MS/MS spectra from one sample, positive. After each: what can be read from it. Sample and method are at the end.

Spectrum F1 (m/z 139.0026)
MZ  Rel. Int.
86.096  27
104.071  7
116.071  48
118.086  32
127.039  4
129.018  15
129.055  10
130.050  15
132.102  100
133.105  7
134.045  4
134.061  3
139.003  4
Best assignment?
No confident match or formula.

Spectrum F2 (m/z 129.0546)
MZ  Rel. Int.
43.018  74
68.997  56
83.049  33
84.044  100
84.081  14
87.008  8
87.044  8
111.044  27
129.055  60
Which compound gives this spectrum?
Mass differences fit H2O to 111.044, CH2O2 to 83.049. Small ions: 84.044 C4H6NO+, 83.049 C5H7O+, 43.018 C2H3O+. Commonly read as 84.044 (glutamate or glutamine fragment), though other structures fit.

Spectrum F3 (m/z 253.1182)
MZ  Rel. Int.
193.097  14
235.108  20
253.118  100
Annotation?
Mass differences fit H2O to 235.108, C2H4O2 to 193.097. C12H17N2O4+; most likely C12H16N2O4 as [M+H]+. No structure assigned.

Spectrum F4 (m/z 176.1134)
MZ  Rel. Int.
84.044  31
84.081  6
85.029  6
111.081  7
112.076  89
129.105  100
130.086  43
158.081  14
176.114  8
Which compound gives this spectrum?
No annotation.

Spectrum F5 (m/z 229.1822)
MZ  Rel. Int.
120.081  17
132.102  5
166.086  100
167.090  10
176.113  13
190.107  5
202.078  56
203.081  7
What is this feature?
No annotation.

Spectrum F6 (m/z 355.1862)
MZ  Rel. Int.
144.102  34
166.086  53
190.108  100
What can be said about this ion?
Best ion formula, uncertain: C17H27N2O6+.

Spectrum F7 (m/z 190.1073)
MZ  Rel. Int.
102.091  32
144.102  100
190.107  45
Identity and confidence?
Mass differences fit CH2O2 to 144.102. The ion is C8H16NO4+. This scan alone may not settle the call.

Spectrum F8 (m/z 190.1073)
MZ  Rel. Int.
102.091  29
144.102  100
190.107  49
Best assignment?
Mass differences fit CH2O2 to 144.102. The ion is C8H16NO4+. This scan alone may not settle the call.
